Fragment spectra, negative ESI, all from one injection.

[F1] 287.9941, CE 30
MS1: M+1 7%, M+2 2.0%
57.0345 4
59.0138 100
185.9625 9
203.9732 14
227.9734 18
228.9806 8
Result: Precursor loses C2H4O2 to 227.9734. Candidate ion formulas, none certain: C8H8N3O5P2- (score 0.73, explains 100%). If right, neutral C8H9N3O5P2, [M-H]-. Assuming C8H8N3O5P2-: fragments: 227.9734 C6H4N3O3P2-, 203.9732 C4H4N3O3P2-, 59.0138 C2H3O2-. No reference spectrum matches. It comes off at 314 s.

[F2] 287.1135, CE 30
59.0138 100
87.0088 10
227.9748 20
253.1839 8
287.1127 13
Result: Best ion formula, uncertain: C13H19O7-. The spectrum may be mixed. It comes off at 313 s.
Peaks: 59.0138: C2H3O2-; 87.0088: C3H3O3-; 287.1127: C13H19O7- (precursor)

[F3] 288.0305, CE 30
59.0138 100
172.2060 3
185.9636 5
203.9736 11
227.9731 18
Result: Candidate ion formulas, none certain: C11H12Cl2N3O2- (score 0.53, explains 91%). If right, neutral C11H13Cl2N3O2, [M-H]-. Assuming C11H12Cl2N3O2-: main product ions: 227.9731 C8H4Cl2N3O-, 203.9736 C6H4Cl2N3O-, 185.9636 C6H2Cl2N3-, 59.0138 C2H3O2-. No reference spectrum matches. The spectrum may be mixed. It comes off at 313 s.

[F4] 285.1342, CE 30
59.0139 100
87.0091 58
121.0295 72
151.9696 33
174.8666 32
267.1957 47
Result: Best ion formula, uncertain: C14H21O6-. The spectrum may be mixed. It comes off at 313 s.
Peaks: 59.0139: C2H3O2-; 87.0091: C3H3O3- (C11H18O3 lost); 121.0295: C7H5O2- (C7H16O4 lost)

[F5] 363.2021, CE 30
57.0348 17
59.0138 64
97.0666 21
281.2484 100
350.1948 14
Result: The ion is C17H31O8-. A better scan would help confirm this. The spectrum may be mixed. It comes off at 313 s.
Peaks: 57.0348: C3H5O-; 59.0138: C2H3O2-; 97.0666: C6H9O-

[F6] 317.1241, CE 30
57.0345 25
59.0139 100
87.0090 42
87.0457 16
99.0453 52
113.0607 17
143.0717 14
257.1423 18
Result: Best ion formula, uncertain: C14H21O8-. The spectrum may be mixed. It comes off at 313 s.
Peaks: 57.0345: C3H5O-; 59.0139: C2H3O2-; 87.0090: C3H3O3-; 87.0457: C4H7O2-; 99.0453: C5H7O2-; 113.0607: C6H9O2-; 143.0717: C7H11O3- (C7H10O5 lost)

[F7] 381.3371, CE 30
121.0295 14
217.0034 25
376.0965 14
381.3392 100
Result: Best ion formula, uncertain: C24H45O3-. A better scan would help confirm this. The spectrum may be mixed. It comes off at 313 s.

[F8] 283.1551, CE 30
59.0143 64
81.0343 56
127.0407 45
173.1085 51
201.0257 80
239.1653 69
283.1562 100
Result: Best ion formula, uncertain: C15H23O5-. The spectrum may be mixed. It comes off at 313 s.
Peaks: 59.0143: C2H3O2-; 81.0343: C5H5O-; 127.0407: C6H7O3- (C9H16O2 lost); 239.1653: C14H23O3- (CO2 lost); 283.1562: C15H23O5- (precursor)
Possible structures for C15H24O5 [M-H]- (probability): 5-hexyl-3-(2-hydroxybutanoyl)-5-methyloxolane-2,4-dione, CCCCCCC1(C)OC(=O)C(C(=O)C(O)CC)C1=O 10%; other 90%

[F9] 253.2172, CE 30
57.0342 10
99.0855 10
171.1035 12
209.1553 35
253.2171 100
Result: Ion C16H29O2-, likely [M-H]- of C16H30O2; structure open. The spectrum may be mixed. It comes off at 312 s.
Peaks: 57.0342: C3H5O- (C13H24O lost); 209.1553: C13H21O2- (C3H8 lost); 253.2171: C16H29O2- (precursor)

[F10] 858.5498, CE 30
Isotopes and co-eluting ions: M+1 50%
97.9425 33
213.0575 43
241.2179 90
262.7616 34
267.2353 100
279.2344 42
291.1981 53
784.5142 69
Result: Best ion formula, uncertain: C45H81NO12P-. It comes off at 313 s.

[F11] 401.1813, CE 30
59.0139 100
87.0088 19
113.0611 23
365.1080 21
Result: Best ion formula, uncertain: C19H29O9-. The spectrum may be mixed. It comes off at 313 s.
Peaks: 59.0139: C2H3O2-; 87.0088: C3H3O3-; 113.0611: C6H9O2-

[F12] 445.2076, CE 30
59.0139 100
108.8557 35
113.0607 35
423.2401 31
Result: Best ion formula, uncertain: C21H33O10-. This ion alone may not settle the call. The spectrum may be mixed. It comes off at 313 s.
Peaks: 59.0139: C2H3O2-; 113.0607: C6H9O2-

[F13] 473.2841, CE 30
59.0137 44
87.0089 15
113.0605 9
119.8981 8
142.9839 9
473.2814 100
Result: Candidate ion formulas, none certain: C27H41N2O3S- (score 0.27, explains 70%). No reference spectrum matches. The spectrum may be mixed. It comes off at 313 s.

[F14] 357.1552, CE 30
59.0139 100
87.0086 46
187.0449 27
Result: Best ion formula, uncertain: C17H25O8-. The spectrum may be mixed. It comes off at 313 s.
Peaks: 59.0139: C2H3O2-; 87.0086: C3H3O3-

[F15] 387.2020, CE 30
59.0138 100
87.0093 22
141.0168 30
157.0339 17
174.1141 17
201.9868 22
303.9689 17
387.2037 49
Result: Best ion formula, uncertain: C19H31O8-. A better scan would help confirm this. The spectrum may be mixed. It comes off at 313 s.
Peaks: 59.0138: C2H3O2-; 87.0093: C3H3O3-; 387.2037: C19H31O8- (precursor)

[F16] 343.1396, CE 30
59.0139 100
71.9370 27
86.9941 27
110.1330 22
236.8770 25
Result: The ion is C16H23O8-. A better scan would help confirm this. Some main peaks are unassigned, so the spectrum may be mixed. The spectrum may be mixed. It comes off at 313 s.

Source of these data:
Acquired on: Thermo Orbitrap ID-X Tribrid
Method: negative mode lipidomics, C18
Run type: pooled QC
This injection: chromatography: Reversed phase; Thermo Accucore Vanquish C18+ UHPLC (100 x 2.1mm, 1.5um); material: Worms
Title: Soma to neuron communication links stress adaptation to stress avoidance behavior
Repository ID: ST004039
